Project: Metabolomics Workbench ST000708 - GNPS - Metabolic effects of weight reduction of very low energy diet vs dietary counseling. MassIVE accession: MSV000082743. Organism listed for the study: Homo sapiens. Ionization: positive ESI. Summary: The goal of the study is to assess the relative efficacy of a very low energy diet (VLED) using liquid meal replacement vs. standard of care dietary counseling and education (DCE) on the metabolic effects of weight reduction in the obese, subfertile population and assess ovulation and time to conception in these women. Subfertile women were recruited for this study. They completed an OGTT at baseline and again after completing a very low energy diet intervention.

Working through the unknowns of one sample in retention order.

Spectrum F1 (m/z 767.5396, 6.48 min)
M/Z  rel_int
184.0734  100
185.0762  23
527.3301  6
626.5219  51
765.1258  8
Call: Composition C43H77NO8P+; not identified further. The selected precursor is its M+1 isotope peak. (p = 0.92)

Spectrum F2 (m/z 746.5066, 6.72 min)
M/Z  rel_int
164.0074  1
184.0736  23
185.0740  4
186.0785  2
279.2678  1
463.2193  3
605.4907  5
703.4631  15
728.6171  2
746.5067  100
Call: Tentative composition C41H74NNaO7P+. A better scan would help confirm this. (p = 0.72).
Peak formulas, by exact mass: 164.0074 = C2H8NNaO4P+ | 463.2193 = C23H37NaO6P+ | 605.4907 = C39H66NaO3+ | 703.4631 = C39H69NaO7P+ loss of C2H5N | 746.5067 = C41H74NNaO7P+ precursor

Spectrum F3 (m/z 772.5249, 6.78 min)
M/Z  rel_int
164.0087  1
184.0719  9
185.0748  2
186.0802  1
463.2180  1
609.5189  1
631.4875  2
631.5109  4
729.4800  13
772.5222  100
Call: Tentative composition C43H76NNaO7P+. Class: Glycerophospholipids. (p = 0.79).
Peak formulas, by exact mass: 164.0087 = C2H8NNaO4P+ | 729.4800 = C41H71NaO7P+ loss of C2H5N | 772.5222 = C43H76NNaO7P+ precursor

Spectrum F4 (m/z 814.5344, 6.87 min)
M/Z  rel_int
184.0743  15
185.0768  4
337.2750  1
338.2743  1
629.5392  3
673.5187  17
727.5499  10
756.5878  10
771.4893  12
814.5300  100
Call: Tentative composition C45H78NNaO8P+. (p = 0.78).
Peak formulas, by exact mass: 337.2750 = C21H37O3+ | 771.4893 = C43H73NaO8P+ loss of C2H5N | 814.5300 = C45H78NNaO8P+ precursor

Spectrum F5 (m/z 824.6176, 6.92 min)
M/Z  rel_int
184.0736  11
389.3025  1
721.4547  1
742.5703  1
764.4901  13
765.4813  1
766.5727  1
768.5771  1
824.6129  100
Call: Tentative composition C47H87NO8P+.

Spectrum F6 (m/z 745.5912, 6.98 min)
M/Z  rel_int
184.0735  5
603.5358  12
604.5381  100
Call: Candidate ion formulas, none certain: C41H81N2O9+ (score 0.15, explains 87%).

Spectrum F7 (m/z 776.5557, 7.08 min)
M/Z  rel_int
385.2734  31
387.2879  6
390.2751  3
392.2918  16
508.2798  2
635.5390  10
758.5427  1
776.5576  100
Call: Tentatively the lipid PE O-40:7 (C45H78NO7P, [M+H]+). (p = 0.51).
Peak formulas, by exact mass: 387.2879 = C25H39O3+ | 390.2751 = C20H41NO4P+ | 392.2918 = C20H43NO4P+ | 508.2798 = C27H43NO6P+ | 776.5576 = C45H79NO7P+ precursor

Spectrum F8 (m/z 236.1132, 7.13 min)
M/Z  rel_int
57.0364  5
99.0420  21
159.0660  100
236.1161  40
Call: Tentative composition C10H14N5O2+. (p = 0.51).
Peak formulas, by exact mass: 159.0660 = C8H7N4+ loss of C2H7NO2 | 236.1161 = C10H14N5O2+ precursor

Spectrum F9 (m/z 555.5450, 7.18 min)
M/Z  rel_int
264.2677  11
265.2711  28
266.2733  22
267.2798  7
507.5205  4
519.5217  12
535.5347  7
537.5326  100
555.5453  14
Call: Candidate ion formulas, none certain: C34H71N2O3+ (score 0.93, explains 55%). The first would be C34H70N2O3 as [M+H]+. If C34H71N2O3+: fragment formulas: 537.5326 C34H69N2O2+, 519.5217 C34H67N2O+, 267.2798 C17H35N2+, 264.2677 C18H34N+.

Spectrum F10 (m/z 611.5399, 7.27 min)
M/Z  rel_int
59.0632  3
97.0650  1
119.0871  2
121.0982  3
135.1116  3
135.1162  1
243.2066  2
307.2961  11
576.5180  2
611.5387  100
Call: No annotation.

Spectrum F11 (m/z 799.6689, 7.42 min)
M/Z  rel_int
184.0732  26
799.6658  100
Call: Likely formula C46H91N2O6P ([M+H]+, ion C46H92N2O6P+). Class: Sphingolipids. (p = 0.90).
Peak formulas, by exact mass: 184.0732 = C5H15NO4P+ | 799.6658 = C46H92N2O6P+ precursor

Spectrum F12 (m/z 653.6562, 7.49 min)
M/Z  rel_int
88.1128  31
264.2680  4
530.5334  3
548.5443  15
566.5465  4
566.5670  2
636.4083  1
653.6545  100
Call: Candidate ion formulas, none certain: C41H85N2O3+ (score 0.18, explains 47%). By mass alone: 88.1128 C5H14N+.

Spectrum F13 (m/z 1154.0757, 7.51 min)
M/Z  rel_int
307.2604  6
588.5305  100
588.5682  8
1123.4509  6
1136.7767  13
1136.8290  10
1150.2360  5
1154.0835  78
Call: Composition C72H142N2NaO6+; not identified further. This ion alone may not settle the call.

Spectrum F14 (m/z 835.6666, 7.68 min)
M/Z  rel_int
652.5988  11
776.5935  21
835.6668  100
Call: Lipid SM 42:2;O2 (C47H93N2O6P, [M+Na]+); chains and positions are not fixed. (p = 0.95).
Peak formulas, by exact mass: 776.5935 = C44H84NNaO6P+ loss of C3H9N | 835.6668 = C47H93N2NaO6P+ precursor

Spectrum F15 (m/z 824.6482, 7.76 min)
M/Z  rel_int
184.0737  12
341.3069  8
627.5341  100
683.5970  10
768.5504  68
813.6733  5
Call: Tentative composition C48H91NO7P+. A better scan would help confirm this. (p = 0.53).
Peak formulas, by exact mass: 184.0737 = C5H15NO4P+ | 341.3069 = C21H41O3+ | 627.5341 = C41H71O4+ | 683.5970 = C45H79O4+

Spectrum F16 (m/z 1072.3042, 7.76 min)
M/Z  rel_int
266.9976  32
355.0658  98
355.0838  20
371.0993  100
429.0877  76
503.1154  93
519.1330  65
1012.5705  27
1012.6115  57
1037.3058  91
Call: Likely siloxane background ion. A better scan would help confirm this. (p = 0.93)

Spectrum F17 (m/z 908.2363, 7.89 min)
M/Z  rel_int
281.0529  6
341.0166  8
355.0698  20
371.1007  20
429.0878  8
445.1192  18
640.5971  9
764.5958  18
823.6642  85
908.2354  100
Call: Likely siloxane background ion. A better scan would help confirm this. (p = 0.93)

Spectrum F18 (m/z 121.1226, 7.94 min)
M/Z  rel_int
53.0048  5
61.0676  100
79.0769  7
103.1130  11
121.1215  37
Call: Tentative composition C6H17O2+. Much of the strong signal is not assigned to this ion.

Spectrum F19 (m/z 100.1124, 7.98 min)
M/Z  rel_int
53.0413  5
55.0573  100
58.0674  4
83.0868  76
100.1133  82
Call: Composition C6H14N+; not identified further.

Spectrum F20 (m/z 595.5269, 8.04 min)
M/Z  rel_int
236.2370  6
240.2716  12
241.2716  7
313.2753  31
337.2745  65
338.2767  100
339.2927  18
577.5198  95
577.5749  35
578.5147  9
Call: Composition C37H71O5+; not identified further. Class: Glycerolipids. (p = 1.00).
Peak formulas, by exact mass: 313.2753 = C19H37O3+ | 337.2745 = C21H37O3+ | 577.5198 = C37H69O4+ loss of H2O

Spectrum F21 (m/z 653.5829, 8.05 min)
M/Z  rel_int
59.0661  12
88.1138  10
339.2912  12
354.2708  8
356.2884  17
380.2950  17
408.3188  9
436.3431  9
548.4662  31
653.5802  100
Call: Composition C39H77N2O5+; not identified further. This ion alone may not settle the call.

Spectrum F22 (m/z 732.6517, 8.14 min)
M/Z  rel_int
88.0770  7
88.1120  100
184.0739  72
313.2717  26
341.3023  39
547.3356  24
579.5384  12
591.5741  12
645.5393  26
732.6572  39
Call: By mass alone: 88.1120 C5H14N+, 88.0770 C4H10NO+.

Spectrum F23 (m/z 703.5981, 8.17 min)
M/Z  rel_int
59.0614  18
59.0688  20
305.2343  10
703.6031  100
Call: Composition C43H79N2O5+; not identified further. This ion alone may not settle the call. (p = 0.91).
Peak formulas, by exact mass: 59.0614 = C2H7N2+ | 305.2343 = C16H33O5+ | 703.6031 = C43H79N2O5+ precursor

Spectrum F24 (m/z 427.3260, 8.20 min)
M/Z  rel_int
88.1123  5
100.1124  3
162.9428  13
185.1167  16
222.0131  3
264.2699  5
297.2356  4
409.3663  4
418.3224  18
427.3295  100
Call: By mass alone: 100.1124 C6H14N+, 88.1123 C5H14N+.

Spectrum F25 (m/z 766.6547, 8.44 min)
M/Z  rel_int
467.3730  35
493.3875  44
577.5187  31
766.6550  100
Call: Tentative composition C46H88NO7+.
Peak formulas, by exact mass: 467.3730 = C28H51O5+ | 493.3875 = C30H53O5+ | 577.5187 = C37H69O4+ | 766.6550 = C46H88NO7+ precursor

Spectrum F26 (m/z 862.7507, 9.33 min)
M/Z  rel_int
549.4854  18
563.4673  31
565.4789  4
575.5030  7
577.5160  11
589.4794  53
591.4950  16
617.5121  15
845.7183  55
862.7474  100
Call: Likely formula C53H96O7 ([M+NH4]+, ion C53H100NO7+). Class: Glycerolipids. (p = 0.98).
Peak formulas, by exact mass: 549.4854 = C35H65O4+ | 563.4673 = C35H63O5+ | 575.5030 = C37H67O4+ | 577.5160 = C37H69O4+ | 589.4794 = C37H65O5+ | 591.4950 = C37H67O5+ | 617.5121 = C39H69O5+ | 845.7183 = C53H97O7+ loss of NH3 | 862.7474 = C53H100NO7+ precursor

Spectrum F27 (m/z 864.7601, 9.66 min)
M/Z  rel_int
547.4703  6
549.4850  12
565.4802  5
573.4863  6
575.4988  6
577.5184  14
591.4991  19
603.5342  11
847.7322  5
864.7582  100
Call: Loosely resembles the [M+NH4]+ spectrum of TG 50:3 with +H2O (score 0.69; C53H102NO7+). Losses from the precursor: NH3 to 847.7322.

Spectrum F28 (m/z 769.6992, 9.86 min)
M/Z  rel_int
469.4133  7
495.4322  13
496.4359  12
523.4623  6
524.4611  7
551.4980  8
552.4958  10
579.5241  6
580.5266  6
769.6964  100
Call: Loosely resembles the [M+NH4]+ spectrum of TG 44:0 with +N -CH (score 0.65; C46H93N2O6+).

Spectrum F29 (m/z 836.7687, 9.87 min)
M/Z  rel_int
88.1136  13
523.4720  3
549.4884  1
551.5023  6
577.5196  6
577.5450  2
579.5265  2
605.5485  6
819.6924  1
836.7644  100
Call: Composition C52H102NO6+; not identified further. Class: Glycerolipids. (p = 0.99).
Peak formulas, by exact mass: 523.4720 = C33H63O4+ | 549.4884 = C35H65O4+ | 551.5023 = C35H67O4+ | 577.5196 = C37H69O4+ | 605.5485 = C39H73O4+ | 836.7644 = C52H102NO6+ precursor

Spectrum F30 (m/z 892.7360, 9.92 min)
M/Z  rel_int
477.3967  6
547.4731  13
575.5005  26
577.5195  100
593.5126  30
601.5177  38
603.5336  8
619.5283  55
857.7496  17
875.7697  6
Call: Likely formula C57H94O6 ([M+NH4]+, ion C57H98NO6+). Class: Glycerolipids. A better scan would help confirm this. (p = 0.87).
Peak formulas, by exact mass: 477.3967 = C30H53O4+ | 547.4731 = C35H63O4+ | 575.5005 = C37H67O4+ | 577.5195 = C37H69O4+ | 593.5126 = C37H69O5+ | 601.5177 = C39H69O4+ | 603.5336 = C39H71O4+ | 619.5283 = C39H71O5+

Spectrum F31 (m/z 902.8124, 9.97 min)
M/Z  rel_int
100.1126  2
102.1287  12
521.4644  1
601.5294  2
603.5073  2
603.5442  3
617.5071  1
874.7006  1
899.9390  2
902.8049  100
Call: By mass alone: 102.1287 C6H16N+, 100.1126 C6H14N+.

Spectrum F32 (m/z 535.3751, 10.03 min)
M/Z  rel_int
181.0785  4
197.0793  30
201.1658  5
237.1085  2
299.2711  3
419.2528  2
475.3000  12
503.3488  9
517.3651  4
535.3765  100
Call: Losses from the precursor: H2O to 517.3651, CH4O to 503.3488.

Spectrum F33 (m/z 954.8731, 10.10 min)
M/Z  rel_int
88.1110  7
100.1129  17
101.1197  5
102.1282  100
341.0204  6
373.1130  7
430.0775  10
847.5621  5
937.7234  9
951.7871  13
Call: By mass alone: 102.1282 C6H16N+, 100.1129 C6H14N+, 88.1110 C5H14N+.

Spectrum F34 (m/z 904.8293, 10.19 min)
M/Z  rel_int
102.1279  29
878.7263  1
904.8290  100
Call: Tentative composition C57H110NO6+. (p = 0.86)
